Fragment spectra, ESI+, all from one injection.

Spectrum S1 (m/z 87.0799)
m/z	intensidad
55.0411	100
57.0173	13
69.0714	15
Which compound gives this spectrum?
Composition C5H11O+; not identified further. This scan alone may not settle the call. Some main peaks are unassigned, so the spectrum may be mixed. tR 12.1 min.

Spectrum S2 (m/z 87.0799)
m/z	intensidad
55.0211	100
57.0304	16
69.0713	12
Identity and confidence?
Likely formula C5H10O ([M+H]+, ion C5H11O+). Some main peaks are unassigned, so the spectrum may be mixed. tR 12.1 min.

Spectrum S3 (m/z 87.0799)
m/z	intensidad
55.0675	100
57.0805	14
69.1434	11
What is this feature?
Best ion formula, uncertain: C5H11O+. This scan alone may not settle the call. Some main peaks are unassigned, so the spectrum may be mixed. tR 12.2 min.

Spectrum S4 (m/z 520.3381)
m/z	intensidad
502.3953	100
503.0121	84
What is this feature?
Best ion formula, uncertain: C26H51NO7P+. This scan alone may not settle the call. Some main peaks are unassigned, so the spectrum may be mixed. tR 12.2 min.

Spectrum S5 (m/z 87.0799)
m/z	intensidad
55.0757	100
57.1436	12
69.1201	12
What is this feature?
Best ion formula, uncertain: C5H11O+. This scan alone may not settle the call. Some main peaks are unassigned, so the spectrum may be mixed. tR 13.1 min.

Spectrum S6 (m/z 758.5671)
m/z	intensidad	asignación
478.4324	39
479.4377	12
496.4167	100	C26H59NO5P+
497.4343	30
498.3956	5	C25H57NO6P+
502.4259	73	C32H56NO3+
503.4001	22
504.3619	4
520.3734	20	C27H55NO6P+
521.3869	6
575.5738	26	C39H75O2+ loss of C3H6NO6P
576.5732	10	C38H74NO2+ loss of C4H7O6P
Which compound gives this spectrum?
Probably PC 34:2, C42H80NO8P, as [M+H]+. This scan alone may not settle the call. tR 13.1 min.

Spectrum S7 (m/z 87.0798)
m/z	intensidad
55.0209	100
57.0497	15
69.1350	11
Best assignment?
Best ion formula, uncertain: C5H11O+. This scan alone may not settle the call. Some main peaks are unassigned, so the spectrum may be mixed. tR 13.1 min.

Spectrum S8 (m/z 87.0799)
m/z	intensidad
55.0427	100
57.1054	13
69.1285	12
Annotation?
Composition C5H11O+; not identified further. This scan alone may not settle the call. Some main peaks are unassigned, so the spectrum may be mixed. tR 13.2 min.

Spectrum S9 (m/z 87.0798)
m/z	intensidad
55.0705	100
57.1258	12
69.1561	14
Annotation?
Best ion formula, uncertain: C5H11O+. This scan alone may not settle the call. Some main peaks are unassigned, so the spectrum may be mixed. tR 13.3 min.

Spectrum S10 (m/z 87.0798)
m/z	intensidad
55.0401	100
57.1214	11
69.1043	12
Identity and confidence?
Composition C5H11O+; not identified further. This scan alone may not settle the call. Some main peaks are unassigned, so the spectrum may be mixed. tR 13.3 min.

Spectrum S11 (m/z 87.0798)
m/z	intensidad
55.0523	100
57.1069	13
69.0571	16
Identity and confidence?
Best ion formula, uncertain: C5H11O+. Some main peaks are unassigned, so the spectrum may be mixed. tR 13.3 min.

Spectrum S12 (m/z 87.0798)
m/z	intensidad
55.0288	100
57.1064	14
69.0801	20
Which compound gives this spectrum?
Best ion formula, uncertain: C5H11O+. This scan alone may not settle the call. Some main peaks are unassigned, so the spectrum may be mixed. tR 13.4 min.

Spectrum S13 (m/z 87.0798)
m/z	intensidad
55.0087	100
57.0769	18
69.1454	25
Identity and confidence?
Composition C5H11O+; not identified further. This scan alone may not settle the call. Some main peaks are unassigned, so the spectrum may be mixed. tR 13.5 min.

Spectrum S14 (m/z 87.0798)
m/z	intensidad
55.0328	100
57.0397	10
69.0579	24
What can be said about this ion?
Best ion formula, uncertain: C5H11O+. This scan alone may not settle the call. Some main peaks are unassigned, so the spectrum may be mixed. tR 13.5 min.

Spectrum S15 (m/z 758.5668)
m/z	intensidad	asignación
478.3854	47
479.3914	10
496.3527	100	C28H51NO4P+
497.3524	31
498.3711	4	C28H53NO4P+
502.3678	73	C27H53NO5P+
503.3562	26
504.3611	8
519.3105	5	C26H48O8P+
520.3394	20	C26H51NO7P+
521.3185	7
575.5329	27
576.5577	11
Best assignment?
Best ion formula, uncertain: C42H81NO8P+. This scan alone may not settle the call. tR 13.5 min.

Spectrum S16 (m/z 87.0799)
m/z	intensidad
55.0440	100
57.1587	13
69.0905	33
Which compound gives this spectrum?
Best ion formula, uncertain: C5H11O+. This scan alone may not settle the call. Some main peaks are unassigned, so the spectrum may be mixed. tR 13.6 min.

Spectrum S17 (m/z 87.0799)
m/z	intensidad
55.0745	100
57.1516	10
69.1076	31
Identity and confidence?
Best ion formula, uncertain: C5H11O+. This scan alone may not settle the call. Some main peaks are unassigned, so the spectrum may be mixed. tR 13.6 min.

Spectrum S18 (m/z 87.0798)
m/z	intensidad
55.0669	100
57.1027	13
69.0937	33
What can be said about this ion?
Best ion formula, uncertain: C5H11O+. This scan alone may not settle the call. Some main peaks are unassigned, so the spectrum may be mixed. tR 13.6 min.

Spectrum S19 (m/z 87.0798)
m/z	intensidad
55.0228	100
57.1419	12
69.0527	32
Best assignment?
Best ion formula, uncertain: C5H11O+. This scan alone may not settle the call. Some main peaks are unassigned, so the spectrum may be mixed. tR 13.7 min.

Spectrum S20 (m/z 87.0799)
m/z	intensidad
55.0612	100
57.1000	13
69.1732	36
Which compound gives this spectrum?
Composition C5H11O+; not identified further. This scan alone may not settle the call. Some main peaks are unassigned, so the spectrum may be mixed. tR 13.7 min.

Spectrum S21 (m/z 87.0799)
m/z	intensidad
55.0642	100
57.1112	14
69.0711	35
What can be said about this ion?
Best ion formula, uncertain: C5H11O+. This scan alone may not settle the call. Some main peaks are unassigned, so the spectrum may be mixed. tR 13.7 min.

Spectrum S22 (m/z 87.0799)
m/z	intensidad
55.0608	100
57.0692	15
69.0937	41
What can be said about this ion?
Composition C5H11O+; not identified further. This scan alone may not settle the call. Some main peaks are unassigned, so the spectrum may be mixed. tR 13.8 min.

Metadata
Organism: Homo sapiens
Instrument: LTQ Orbitrap Velos (Thermo Scientific)
Preparation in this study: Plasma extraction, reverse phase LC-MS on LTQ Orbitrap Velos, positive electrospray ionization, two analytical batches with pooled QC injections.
Material: maternal plasma
Dataset: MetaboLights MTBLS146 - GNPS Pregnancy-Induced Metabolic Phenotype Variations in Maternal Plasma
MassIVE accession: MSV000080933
